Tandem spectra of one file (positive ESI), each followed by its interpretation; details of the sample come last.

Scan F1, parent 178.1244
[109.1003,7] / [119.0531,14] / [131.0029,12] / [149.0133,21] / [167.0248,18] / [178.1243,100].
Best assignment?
Best ion formula, uncertain: C11H16NO+. This scan alone may not settle the call. tR 462 s.

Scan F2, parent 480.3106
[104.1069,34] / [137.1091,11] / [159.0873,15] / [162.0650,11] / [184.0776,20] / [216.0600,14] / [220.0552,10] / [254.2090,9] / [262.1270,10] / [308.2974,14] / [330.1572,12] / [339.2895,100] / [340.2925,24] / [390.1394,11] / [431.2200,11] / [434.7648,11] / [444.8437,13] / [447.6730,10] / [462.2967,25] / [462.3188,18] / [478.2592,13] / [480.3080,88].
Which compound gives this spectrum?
Best ion formula, uncertain: C23H47NO7P+. Estimated probability 0.83. tR 466 s.
Fragment ions: 480.3080 = C23H47NO7P+ (precursor); 462.2967 = C23H45NO6P+ (loss of H2O); 339.2895 = C21H39O3+; 308.2974 = C20H38NO+; 254.2090 = C15H28NO2+; 104.1069 = C5H14NO+

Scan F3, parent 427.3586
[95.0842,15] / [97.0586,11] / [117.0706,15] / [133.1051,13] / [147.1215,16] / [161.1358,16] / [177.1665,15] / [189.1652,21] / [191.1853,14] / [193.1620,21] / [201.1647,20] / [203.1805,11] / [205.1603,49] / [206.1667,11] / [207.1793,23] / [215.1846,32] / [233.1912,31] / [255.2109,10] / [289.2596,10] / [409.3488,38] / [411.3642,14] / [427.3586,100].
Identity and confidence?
Best ion formula, uncertain: C29H47O2+. tR 456 s.

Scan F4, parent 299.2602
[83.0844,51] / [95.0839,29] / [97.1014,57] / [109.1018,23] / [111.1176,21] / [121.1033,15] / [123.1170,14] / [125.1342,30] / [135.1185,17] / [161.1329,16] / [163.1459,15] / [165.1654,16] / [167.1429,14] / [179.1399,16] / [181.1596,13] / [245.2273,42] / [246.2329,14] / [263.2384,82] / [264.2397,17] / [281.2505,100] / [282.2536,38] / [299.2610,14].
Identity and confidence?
Ion formula C18H35O3+; adduct and structure open. Estimated probability 1.00. tR 465 s.
Fragment ions: 299.2610 = C18H35O3+ (precursor); 263.2384 = C18H31O+ (loss of 2 H2O); 245.2273 = C18H29+ (loss of 3 H2O); 181.1596 = C12H21O+; 167.1429 = C11H19O+; 165.1654 = C12H21+; 161.1329 = C12H17+; 123.1170 = C9H15+; 111.1176 = C8H15+; 109.1018 = C8H13+; 97.1014 = C7H13+; 95.0839 = C7H11+; 83.0844 = C6H11+

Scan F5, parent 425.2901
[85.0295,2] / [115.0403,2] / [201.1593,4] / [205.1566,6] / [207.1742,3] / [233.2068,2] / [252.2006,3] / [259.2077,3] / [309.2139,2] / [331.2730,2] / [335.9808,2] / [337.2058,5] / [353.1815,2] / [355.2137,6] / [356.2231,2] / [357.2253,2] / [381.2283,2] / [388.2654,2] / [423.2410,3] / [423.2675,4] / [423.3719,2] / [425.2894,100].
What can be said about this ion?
Mass differences fit C5H8 to 357.2253. Small ions: 85.0295 C4H5O2+. No formula scored well. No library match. tR 463 s.

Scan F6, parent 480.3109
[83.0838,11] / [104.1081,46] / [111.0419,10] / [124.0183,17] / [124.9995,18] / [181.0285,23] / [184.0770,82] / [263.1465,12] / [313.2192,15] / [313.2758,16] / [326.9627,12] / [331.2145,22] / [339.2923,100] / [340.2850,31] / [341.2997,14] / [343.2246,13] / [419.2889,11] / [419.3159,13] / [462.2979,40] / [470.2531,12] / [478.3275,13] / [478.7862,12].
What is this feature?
Best ion formula, uncertain: C23H47NO7P+. Class: Glycerophospholipids. Estimated probability 0.58. tR 470 s.
Fragment ions: 462.2979 = C23H45NO6P+ (loss of H2O); 419.2889 = C22H44O5P+ (loss of CH3NO2); 340.2850 = C20H38NO3+; 339.2923 = C21H39O3+; 313.2192 = C21H29O2+; 184.0770 = C12H10NO+; 124.9995 = C2H6O4P+; 104.1081 = C5H14NO+; 83.0838 = C6H11+

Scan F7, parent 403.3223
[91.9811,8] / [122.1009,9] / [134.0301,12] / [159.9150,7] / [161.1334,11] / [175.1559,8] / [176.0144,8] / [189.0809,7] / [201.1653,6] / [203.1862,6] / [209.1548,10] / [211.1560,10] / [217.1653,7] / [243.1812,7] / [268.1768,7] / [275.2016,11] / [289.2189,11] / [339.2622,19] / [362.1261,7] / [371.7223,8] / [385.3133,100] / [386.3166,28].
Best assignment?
Best ion formula, uncertain: C26H43O3+. Estimated probability 0.59. tR 460 s.
Fragment ions: 385.3133 = C26H41O2+ (loss of H2O); 289.2189 = C19H29O2+; 275.2016 = C18H27O2+; 209.1548 = C13H21O2+; 201.1653 = C15H21+; 161.1334 = C12H17+

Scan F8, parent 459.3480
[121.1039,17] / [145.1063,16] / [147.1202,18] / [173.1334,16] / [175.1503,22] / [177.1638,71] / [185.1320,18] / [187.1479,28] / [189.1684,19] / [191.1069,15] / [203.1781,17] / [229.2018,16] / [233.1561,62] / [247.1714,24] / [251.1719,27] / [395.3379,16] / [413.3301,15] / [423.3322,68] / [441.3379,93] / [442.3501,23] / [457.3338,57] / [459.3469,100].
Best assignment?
Best ion formula, uncertain: C29H47O4+. This scan alone may not settle the call. tR 464 s.

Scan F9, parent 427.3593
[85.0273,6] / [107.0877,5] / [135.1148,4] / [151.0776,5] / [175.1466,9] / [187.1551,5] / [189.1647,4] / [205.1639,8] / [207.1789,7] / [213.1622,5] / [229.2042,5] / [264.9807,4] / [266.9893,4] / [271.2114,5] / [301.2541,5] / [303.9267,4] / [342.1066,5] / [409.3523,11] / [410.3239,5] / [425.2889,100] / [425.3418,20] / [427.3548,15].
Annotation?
Ion formula C29H47O2+; adduct and structure open. This scan alone may not settle the call. tR 461 s.

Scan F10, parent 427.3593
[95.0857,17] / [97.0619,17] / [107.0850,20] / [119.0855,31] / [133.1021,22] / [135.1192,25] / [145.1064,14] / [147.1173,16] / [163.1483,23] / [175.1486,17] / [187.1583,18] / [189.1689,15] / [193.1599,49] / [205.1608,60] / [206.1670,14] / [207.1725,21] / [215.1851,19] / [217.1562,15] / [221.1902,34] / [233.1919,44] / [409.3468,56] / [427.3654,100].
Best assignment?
Mass differences fit H2O to 409.3468. Small ions: 163.1483 C12H19+, 147.1173 C11H15+, 95.0857 C7H11+. No formula scored well. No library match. tR 455 s.

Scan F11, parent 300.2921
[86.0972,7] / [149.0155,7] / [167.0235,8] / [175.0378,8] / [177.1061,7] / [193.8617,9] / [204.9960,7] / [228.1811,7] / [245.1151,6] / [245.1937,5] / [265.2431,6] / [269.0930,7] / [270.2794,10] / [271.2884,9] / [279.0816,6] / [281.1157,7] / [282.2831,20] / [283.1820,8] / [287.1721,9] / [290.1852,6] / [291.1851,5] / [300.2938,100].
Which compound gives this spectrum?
Mass differences fit H2O to 282.2831, CH2O to 270.2794. Small ions: 86.0972 C5H12N+. Possible markers: 86.0972 (leucine or isoleucine immonium). No formula scored well. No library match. tR 456 s.

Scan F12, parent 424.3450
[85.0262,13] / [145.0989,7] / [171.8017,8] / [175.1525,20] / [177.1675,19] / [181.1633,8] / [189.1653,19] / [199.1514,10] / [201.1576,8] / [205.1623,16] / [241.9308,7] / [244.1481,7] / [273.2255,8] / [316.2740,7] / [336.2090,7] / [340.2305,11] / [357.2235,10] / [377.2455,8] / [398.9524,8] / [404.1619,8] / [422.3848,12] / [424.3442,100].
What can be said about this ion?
Best ion formula, uncertain: C25H46NO4+. This scan alone may not settle the call. tR 461 s.

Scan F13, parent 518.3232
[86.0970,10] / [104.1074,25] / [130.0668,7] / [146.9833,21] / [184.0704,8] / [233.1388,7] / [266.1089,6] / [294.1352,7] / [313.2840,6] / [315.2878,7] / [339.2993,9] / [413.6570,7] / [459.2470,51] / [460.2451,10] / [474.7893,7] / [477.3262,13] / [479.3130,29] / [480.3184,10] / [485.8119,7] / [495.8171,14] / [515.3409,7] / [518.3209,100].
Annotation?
Likely the lipid LPC 16:0 (C24H50NO7P, [M+Na]+). Estimated probability 0.75. tR 456 s.
Fragment ions: 518.3209 = C24H50NNaO7P+ (precursor); 460.2451 = C20H40NNaO7P+ (loss of C4H10); 459.2470 = C21H41NaO7P+ (loss of C3H9N); 315.2878 = C19H39O3+; 104.1074 = C5H14NO+; 86.0970 = C5H12N+

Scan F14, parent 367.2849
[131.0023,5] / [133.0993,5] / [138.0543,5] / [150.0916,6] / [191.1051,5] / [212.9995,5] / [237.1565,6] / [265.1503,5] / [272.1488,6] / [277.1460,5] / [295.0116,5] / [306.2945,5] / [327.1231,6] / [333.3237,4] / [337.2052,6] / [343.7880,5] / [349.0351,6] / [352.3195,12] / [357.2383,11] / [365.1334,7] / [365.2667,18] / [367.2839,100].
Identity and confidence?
Best ion formula, uncertain: C22H39O4+. Another ion of the same compound would help confirm this. tR 458 s.

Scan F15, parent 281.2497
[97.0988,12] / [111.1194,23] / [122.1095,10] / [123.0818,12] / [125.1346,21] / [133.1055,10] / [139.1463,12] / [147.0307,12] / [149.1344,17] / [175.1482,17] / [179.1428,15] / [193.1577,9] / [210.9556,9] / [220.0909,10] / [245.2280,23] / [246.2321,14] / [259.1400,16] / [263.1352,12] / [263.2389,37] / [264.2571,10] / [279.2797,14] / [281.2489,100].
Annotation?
Best ion formula, uncertain: C18H33O2+. tR 466 s.

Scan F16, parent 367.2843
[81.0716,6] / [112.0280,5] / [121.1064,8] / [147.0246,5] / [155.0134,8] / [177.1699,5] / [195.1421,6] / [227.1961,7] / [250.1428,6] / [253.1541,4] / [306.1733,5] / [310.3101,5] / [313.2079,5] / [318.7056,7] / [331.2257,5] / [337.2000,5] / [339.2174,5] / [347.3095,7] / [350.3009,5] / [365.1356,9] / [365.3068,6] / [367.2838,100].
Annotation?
Ion formula C20H40NaO4+; adduct and structure open. Another ion of the same compound would help confirm this. tR 455 s.

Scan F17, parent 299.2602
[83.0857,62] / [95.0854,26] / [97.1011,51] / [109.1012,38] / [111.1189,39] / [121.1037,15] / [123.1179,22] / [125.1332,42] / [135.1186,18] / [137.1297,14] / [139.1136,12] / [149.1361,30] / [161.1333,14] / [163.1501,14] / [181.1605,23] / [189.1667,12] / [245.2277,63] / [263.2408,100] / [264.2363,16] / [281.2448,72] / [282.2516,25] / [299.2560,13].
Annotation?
Ion formula C18H35O3+; adduct and structure open. Estimated probability 1.00. tR 464 s.
Fragment ions: 299.2560 = C18H35O3+ (precursor); 281.2448 = C18H33O2+ (loss of H2O); 245.2277 = C18H29+ (loss of 3 H2O); 161.1333 = C12H17+; 125.1332 = C9H17+; 123.1179 = C9H15+; 109.1012 = C8H13+; 97.1011 = C7H13+; 95.0854 = C7H11+; 83.0857 = C6H11+

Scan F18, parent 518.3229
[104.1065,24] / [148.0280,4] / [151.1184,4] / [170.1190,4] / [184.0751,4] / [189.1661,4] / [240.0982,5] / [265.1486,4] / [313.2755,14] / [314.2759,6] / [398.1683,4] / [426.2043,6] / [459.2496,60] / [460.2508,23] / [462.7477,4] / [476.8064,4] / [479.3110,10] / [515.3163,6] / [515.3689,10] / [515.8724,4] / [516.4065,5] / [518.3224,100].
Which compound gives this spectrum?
Tentatively the lipid LPC 16:0 (C24H50NO7P, [M+Na]+). Estimated probability 0.69. tR 453 s.
Fragment ions: 518.3224 = C24H50NNaO7P+ (precursor); 459.2496 = C21H41NaO7P+ (loss of C3H9N); 313.2755 = C19H37O3+; 104.1065 = C5H14NO+

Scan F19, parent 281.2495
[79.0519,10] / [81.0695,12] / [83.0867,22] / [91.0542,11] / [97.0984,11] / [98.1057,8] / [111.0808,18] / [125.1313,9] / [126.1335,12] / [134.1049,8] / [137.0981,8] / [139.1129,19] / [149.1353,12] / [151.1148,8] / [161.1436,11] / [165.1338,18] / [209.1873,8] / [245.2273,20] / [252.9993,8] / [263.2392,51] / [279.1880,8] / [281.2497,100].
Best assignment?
Best ion formula, uncertain: C18H33O2+. tR 464 s.

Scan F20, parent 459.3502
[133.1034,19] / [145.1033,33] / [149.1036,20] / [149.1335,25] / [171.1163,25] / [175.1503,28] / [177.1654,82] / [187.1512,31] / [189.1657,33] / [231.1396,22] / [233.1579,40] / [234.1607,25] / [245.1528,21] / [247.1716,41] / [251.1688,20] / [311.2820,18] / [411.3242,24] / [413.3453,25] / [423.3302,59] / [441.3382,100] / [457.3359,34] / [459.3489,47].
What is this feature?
Best ion formula, uncertain: C29H47O4+. This scan alone may not settle the call. tR 467 s.

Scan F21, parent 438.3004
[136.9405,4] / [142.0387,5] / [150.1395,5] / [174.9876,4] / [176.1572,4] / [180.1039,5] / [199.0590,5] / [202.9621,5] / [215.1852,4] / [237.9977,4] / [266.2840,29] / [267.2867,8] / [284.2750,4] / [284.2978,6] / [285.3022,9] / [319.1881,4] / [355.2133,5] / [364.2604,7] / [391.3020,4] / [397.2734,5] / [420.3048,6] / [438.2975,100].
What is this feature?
Ion formula C21H45NO6P+; adduct and structure open. This scan alone may not settle the call. tR 466 s.

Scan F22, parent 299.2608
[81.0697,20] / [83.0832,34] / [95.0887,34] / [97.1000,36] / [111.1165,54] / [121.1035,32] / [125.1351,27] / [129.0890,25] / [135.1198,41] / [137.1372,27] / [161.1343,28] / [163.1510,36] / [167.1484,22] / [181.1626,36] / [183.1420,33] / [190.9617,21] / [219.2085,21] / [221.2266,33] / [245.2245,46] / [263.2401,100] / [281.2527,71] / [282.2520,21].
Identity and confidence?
Best ion formula, uncertain: C18H35O3+. This scan alone may not settle the call. Some main peaks are unassigned, so the spectrum may be mixed. tR 463 s.

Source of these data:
Source: Mus musculus
Instrument: maXis
Preparation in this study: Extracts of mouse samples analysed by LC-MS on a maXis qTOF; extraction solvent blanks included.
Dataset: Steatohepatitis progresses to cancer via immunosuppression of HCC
